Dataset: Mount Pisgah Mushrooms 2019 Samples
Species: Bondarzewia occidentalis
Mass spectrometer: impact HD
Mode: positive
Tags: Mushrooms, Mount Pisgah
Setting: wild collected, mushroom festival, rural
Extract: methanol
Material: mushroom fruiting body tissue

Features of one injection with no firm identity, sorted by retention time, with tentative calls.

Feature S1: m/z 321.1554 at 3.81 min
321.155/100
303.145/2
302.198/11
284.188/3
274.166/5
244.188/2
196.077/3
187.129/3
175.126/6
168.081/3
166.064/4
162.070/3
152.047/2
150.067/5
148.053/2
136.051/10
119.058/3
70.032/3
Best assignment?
Precursor loses H2O to 303.145. Formula: undetermined. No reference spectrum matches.

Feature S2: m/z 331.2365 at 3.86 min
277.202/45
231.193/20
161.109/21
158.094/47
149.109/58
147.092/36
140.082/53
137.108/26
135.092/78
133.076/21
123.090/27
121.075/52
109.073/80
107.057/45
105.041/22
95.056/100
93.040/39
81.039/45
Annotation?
By mass alone: 137.108 C8H13N2+, 135.092 C8H11N2+, 133.076 C8H9N2+. Formula: undetermined. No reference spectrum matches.

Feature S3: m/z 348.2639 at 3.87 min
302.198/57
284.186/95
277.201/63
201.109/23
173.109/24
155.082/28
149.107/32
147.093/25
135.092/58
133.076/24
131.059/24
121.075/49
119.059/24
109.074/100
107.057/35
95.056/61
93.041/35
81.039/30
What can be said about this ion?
By mass alone: 149.107 C9H13N2+, 135.092 C8H11N2+, 133.076 C8H9N2+, 119.059 C7H7N2+. Formula: undetermined. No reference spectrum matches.

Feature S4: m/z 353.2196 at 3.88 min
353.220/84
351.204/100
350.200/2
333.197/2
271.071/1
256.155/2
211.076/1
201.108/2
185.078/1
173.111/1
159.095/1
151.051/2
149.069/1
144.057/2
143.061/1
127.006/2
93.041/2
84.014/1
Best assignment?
Tentative composition C20H30N2NaO2+. A better scan would help confirm this.

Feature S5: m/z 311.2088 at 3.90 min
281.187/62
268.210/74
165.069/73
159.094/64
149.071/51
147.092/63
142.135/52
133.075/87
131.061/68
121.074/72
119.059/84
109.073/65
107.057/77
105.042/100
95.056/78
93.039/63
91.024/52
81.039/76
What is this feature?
By mass alone: 147.092 C9H11N2+, 131.061 C8H7N2+. Formula: undetermined. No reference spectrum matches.

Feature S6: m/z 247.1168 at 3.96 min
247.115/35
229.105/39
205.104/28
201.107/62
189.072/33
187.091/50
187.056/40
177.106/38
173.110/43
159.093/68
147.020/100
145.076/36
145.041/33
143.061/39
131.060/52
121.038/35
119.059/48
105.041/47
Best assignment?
Precursor loses H2O to 229.105. Formula: undetermined. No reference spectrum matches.

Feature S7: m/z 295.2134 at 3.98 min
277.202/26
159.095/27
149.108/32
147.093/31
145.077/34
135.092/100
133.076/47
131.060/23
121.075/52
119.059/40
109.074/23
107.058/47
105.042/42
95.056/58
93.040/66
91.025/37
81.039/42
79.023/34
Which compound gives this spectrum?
Precursor loses H2O to 277.202. By mass alone: 135.092 C8H11N2+, 133.076 C8H9N2+, 131.060 C8H7N2+. Formula: undetermined. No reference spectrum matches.

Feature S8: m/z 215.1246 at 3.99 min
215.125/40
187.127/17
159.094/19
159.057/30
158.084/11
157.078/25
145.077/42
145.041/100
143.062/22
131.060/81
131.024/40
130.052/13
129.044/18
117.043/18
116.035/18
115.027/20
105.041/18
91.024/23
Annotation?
Formula: undetermined. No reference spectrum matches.

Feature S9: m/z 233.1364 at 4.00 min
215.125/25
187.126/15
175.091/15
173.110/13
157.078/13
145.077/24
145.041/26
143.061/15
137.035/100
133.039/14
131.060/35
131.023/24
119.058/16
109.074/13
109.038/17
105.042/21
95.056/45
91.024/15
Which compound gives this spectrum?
Precursor loses H2O to 215.125. Formula: undetermined. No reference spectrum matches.

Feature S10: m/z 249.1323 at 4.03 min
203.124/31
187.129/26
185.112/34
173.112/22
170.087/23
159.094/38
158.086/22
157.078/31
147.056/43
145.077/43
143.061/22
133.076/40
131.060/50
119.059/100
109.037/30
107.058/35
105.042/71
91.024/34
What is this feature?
By mass alone: 131.060 C8H7N2+. Formula: undetermined. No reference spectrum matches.

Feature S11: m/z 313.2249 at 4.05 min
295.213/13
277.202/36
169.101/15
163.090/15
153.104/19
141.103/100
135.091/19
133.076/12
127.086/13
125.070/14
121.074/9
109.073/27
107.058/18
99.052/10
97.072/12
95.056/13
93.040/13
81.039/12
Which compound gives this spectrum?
Precursor loses H2O to 295.213, 2 H2O to 277.202. Formula candidates: C15H29N4O3+ (score 0.57, explains 55%). Top candidate: [M+H]+ of C15H28N4O3. If C15H29N4O3+: fragment formulas: 295.213 C15H27N4O2+, 277.202 C15H25N4O+, 169.101 C13H13+, 141.103 C7H13N2O+, 135.091 C8H11N2+, 133.076 C8H9N2+, 127.086 C6H11N2O+. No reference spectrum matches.

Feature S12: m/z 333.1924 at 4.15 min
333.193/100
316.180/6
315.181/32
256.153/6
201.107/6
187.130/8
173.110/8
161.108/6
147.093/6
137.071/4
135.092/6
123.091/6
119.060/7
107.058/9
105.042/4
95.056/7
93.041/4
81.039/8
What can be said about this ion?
Precursor loses H2O to 315.181. By mass alone: 137.071 C7H9N2O+, 123.091 C7H11N2+, 119.060 C7H7N2+. Formula candidates: C17H25N4O3+ (score 0.33, explains 52%). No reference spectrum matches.

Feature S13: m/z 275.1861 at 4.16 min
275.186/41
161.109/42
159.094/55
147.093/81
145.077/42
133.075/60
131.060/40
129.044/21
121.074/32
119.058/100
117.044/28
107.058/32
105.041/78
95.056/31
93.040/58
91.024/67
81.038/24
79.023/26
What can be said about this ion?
By mass alone: 133.075 C8H9N2+, 131.060 C8H7N2+. Formula: undetermined. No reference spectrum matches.

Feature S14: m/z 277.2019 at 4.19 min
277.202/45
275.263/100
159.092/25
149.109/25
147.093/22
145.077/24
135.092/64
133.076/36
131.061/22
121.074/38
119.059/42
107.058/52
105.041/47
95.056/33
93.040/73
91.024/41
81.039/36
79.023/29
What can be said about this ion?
By mass alone: 135.092 C8H11N2+, 133.076 C8H9N2+, 131.061 C8H7N2+. Formula: undetermined. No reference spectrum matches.

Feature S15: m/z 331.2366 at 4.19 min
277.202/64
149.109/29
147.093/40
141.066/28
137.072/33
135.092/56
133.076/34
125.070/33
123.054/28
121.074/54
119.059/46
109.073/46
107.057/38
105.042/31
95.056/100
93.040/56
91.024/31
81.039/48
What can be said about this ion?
By mass alone: 135.092 C8H11N2+, 133.076 C8H9N2+. Formula: undetermined. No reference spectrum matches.

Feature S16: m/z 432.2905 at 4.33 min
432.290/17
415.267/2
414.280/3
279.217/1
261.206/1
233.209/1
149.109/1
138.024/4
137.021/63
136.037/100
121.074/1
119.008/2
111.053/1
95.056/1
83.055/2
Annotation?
Tentative composition C29H38NO2+. A better scan would help confirm this. Much of the strong signal is not assigned to this ion.

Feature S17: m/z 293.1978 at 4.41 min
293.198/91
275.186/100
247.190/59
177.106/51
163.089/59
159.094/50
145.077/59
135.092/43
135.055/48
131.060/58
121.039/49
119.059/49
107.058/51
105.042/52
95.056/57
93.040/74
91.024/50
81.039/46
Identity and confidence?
Precursor loses H2O to 275.186. By mass alone: 135.092 C8H11N2+, 131.060 C8H7N2+. Formula: undetermined. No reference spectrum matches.

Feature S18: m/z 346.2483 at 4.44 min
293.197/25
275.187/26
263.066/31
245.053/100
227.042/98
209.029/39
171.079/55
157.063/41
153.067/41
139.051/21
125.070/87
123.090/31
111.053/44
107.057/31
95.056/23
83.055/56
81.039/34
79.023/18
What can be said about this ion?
Formula: undetermined. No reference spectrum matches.

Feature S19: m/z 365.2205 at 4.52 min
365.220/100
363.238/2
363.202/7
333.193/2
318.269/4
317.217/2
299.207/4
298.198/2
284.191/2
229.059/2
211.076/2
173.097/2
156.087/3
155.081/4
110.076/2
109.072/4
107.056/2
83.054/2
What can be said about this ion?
Precursor loses CH4O to 333.193, CH4S to 317.217. Formula: undetermined. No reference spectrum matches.

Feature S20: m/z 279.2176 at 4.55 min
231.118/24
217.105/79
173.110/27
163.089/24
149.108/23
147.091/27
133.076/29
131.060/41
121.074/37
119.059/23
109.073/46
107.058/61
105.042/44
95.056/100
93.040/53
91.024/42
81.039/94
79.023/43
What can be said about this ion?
By mass alone: 147.091 C9H11N2+, 133.076 C8H9N2+. Formula: undetermined. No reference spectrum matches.

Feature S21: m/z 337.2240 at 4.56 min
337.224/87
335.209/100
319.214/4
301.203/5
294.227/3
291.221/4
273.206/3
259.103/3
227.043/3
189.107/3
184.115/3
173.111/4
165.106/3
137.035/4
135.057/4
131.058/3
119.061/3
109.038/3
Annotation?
Formula candidates: C17H29N4O3+ (score 0.68, explains 55%). Top candidate: [M+H]+ of C17H28N4O3. If C17H29N4O3+: assigned ions: 319.214 C17H27N4O2+, 301.203 C17H25N4O+. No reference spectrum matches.

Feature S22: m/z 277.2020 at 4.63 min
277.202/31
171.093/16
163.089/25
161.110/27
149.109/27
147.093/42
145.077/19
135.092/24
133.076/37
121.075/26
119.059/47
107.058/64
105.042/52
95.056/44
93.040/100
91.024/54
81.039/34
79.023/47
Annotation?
By mass alone: 145.077 C9H9N2+, 135.092 C8H11N2+, 133.076 C8H9N2+. Formula: undetermined. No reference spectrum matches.

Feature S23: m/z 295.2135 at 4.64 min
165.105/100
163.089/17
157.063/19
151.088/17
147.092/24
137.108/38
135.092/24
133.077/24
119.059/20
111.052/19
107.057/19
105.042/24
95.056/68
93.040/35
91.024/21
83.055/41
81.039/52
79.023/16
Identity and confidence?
By mass alone: 137.108 C8H13N2+, 135.092 C8H11N2+. Formula: undetermined. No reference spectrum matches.

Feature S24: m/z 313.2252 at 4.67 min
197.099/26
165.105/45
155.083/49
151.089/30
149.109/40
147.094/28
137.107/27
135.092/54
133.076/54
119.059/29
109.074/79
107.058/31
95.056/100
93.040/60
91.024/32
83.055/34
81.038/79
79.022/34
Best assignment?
By mass alone: 137.107 C8H13N2+, 133.076 C8H9N2+. Formula: undetermined. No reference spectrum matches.

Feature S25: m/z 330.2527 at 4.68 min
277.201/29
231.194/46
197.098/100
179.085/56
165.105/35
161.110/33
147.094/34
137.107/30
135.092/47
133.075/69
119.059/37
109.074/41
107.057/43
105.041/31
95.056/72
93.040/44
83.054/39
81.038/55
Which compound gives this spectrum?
By mass alone: 137.107 C8H13N2+, 135.092 C8H11N2+. Formula: undetermined. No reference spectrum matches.
